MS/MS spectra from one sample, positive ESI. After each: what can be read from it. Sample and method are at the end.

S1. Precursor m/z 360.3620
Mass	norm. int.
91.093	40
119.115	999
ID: Composition C25H46N+; not identified further. Some main peaks are unassigned, so the spectrum may be mixed. Elutes at 8.7 min.

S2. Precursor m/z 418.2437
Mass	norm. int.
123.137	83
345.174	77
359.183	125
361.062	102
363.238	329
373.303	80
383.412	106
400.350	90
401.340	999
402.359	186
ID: Ion formula probably C20H36NO8+. A better scan would help confirm this. Some main peaks are unassigned, so the spectrum may be mixed. Elutes at 8.6 min.

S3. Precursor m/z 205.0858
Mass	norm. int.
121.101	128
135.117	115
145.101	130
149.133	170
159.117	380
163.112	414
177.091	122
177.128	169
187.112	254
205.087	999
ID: Ion formula probably C12H13O3+. A better scan would help confirm this. Elutes at 10.2 min.

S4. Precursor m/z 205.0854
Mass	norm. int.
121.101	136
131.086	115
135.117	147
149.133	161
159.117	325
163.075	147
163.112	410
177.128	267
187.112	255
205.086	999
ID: Ion formula probably C12H13O3+. A better scan would help confirm this. Elutes at 8.6 min.

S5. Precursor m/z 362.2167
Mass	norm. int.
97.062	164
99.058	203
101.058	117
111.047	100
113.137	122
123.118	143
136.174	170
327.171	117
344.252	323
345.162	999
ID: Ion formula probably C17H32NO7+. Some main peaks are unassigned, so the spectrum may be mixed. Elutes at 8.6 min.

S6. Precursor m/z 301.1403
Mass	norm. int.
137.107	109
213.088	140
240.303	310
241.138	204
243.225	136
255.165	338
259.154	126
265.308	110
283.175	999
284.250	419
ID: Composition C16H22NaO4+; not identified further. Another ion of the same compound would help confirm this. Some main peaks are unassigned, so the spectrum may be mixed. Elutes at 9.0 min.

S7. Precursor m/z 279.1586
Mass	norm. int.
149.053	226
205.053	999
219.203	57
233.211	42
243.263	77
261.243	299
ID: Composition C16H23O4+; not identified further. A better scan would help confirm this. Some main peaks are unassigned, so the spectrum may be mixed. Elutes at 10.4 min.

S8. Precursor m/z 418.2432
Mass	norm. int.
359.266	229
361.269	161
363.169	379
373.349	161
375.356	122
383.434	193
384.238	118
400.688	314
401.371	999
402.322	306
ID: Ion formula probably C20H36NO8+. A better scan would help confirm this. Some main peaks are unassigned, so the spectrum may be mixed. Elutes at 9.0 min.

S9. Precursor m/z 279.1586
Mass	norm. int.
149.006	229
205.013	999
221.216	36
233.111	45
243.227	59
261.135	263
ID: Composition C16H23O4+; not identified further. A better scan would help confirm this. Some main peaks are unassigned, so the spectrum may be mixed. Elutes at 9.7 min.

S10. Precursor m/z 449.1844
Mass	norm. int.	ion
117.010	999
147.021	513	C5H8O3P+
149.036	142	C5H10O3P+
165.031	268	C5H10O4P+
179.047	156	C6H12O4P+
197.057	178
213.008	178	C5H11O5P2+
243.018	930	C6H13O6P2+
361.096	136	C15H23O6P2+ (C5H12O lost)
417.159	169	C19H31O6P2+ (CH4O lost)
ID: Ion formula probably C20H35O7P2+. Elutes at 9.7 min.

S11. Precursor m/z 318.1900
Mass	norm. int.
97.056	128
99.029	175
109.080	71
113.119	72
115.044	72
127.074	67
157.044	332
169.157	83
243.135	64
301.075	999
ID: Composition C15H28NO6+; not identified further. A better scan would help confirm this. Some main peaks are unassigned, so the spectrum may be mixed. Elutes at 9.5 min.

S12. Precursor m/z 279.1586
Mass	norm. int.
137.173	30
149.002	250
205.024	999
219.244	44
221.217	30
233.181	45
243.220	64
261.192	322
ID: Composition C16H23O4+; not identified further. A better scan would help confirm this. Some main peaks are unassigned, so the spectrum may be mixed. Elutes at 9.4 min.

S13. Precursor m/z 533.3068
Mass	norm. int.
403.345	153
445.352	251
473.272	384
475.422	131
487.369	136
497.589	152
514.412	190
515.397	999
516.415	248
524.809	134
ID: Ion formula probably C25H45N2O10+. Another ion of the same compound would help confirm this. Some main peaks are unassigned, so the spectrum may be mixed. Elutes at 8.5 min.

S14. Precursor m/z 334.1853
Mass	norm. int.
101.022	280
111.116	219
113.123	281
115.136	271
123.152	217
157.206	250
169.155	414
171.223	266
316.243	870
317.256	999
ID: Composition C15H28NO7+; not identified further. A better scan would help confirm this. Some main peaks are unassigned, so the spectrum may be mixed. Elutes at 9.1 min.

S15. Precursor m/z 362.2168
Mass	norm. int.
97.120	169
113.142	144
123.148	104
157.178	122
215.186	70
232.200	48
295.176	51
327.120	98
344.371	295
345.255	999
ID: Composition C17H32NO7+; not identified further. A better scan would help confirm this. Some main peaks are unassigned, so the spectrum may be mixed. Elutes at 9.8 min.

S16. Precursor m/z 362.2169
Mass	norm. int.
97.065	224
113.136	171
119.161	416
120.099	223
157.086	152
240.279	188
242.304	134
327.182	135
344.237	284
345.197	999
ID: Small ions: 157.086 C8H13O3+, 97.065 C6H9O+. No formula scored well. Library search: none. Elutes at 8.9 min.

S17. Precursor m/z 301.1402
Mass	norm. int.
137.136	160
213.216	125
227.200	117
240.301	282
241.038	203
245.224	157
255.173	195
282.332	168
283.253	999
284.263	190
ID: Composition C16H22NaO4+; not identified further. Another ion of the same compound would help confirm this. Some main peaks are unassigned, so the spectrum may be mixed. Elutes at 8.4 min.

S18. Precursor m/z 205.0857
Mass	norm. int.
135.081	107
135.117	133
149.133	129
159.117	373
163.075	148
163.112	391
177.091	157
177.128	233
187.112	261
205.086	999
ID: Ion formula probably C12H13O3+. A better scan would help confirm this. Elutes at 9.0 min.

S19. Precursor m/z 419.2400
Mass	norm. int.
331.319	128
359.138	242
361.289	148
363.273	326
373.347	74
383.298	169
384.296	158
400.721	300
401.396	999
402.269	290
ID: Ion formula probably C22H36NaO6+. A better scan would help confirm this. Some main peaks are unassigned, so the spectrum may be mixed. Elutes at 9.2 min.

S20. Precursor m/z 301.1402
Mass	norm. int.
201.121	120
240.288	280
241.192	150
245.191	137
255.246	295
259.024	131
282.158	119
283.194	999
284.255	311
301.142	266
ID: Ion formula probably C16H22NaO4+. Another ion of the same compound would help confirm this. Some main peaks are unassigned, so the spectrum may be mixed. Elutes at 10.0 min.

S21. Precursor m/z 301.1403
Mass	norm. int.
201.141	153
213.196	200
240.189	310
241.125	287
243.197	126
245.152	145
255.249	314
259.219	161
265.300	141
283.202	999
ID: Ion formula probably C16H22NaO4+. Some main peaks are unassigned, so the spectrum may be mixed. Elutes at 9.5 min.

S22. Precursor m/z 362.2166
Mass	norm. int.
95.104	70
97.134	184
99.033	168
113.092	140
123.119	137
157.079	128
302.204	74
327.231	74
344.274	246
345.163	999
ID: Composition C17H32NO7+; not identified further. A better scan would help confirm this. Some main peaks are unassigned, so the spectrum may be mixed. Elutes at 10.4 min.

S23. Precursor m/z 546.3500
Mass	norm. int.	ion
104.107	423	C5H14NO+
146.982	33
487.280	999	C23H45NaO7P+ (C3H9N lost)
546.354	205	C26H54NNaO7P+ precursor
ID: Probably LPC 18:0, C26H54NO7P, as [M+Na]+. Elutes at 9.3 min.

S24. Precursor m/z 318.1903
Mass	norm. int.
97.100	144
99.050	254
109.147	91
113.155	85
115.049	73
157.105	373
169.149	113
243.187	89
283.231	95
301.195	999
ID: Composition C15H28NO6+; not identified further. A better scan would help confirm this. Some main peaks are unassigned, so the spectrum may be mixed. Elutes at 10.0 min.

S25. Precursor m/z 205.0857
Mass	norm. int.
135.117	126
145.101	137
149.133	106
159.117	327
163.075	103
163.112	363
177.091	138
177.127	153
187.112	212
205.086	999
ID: Ion formula probably C12H13O3+. A better scan would help confirm this. Elutes at 9.6 min.

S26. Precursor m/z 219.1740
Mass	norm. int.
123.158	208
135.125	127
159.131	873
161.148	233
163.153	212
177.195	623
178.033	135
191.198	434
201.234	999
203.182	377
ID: Ion formula probably C15H23O+. A better scan would help confirm this. Some main peaks are unassigned, so the spectrum may be mixed. Elutes at 9.4 min.

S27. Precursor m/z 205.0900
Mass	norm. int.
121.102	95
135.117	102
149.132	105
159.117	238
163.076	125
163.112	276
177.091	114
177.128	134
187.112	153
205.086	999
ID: No formula scored well. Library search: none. Elutes at 8.8 min.

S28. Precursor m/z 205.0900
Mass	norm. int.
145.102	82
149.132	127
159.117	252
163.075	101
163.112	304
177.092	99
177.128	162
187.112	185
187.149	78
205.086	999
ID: Small ions: 159.117 C12H15+. No formula scored well. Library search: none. Elutes at 8.4 min.

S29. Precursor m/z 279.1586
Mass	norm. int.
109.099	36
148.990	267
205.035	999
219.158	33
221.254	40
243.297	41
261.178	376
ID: Composition C16H23O4+; not identified further. A better scan would help confirm this. Some main peaks are unassigned, so the spectrum may be mixed. Elutes at 8.5 min.

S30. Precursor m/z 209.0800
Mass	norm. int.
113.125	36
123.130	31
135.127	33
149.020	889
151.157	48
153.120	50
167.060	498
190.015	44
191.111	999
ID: Ion formula probably C11H13O4+. A better scan would help confirm this. Some main peaks are unassigned, so the spectrum may be mixed. Elutes at 10.3 min.

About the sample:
Sample origin: Homo sapiens
Instrument: LTQ Orbitrap Velos
Run details: time: 48 h; method: lipidomics LC-MS/MS positive mode, LTQ Orbitrap Velos; material: hepatocarcinoma cell line cells; extract: chloroform/methanol lipid phase (MPLEx); treatment: mock infection (no virus)
Title: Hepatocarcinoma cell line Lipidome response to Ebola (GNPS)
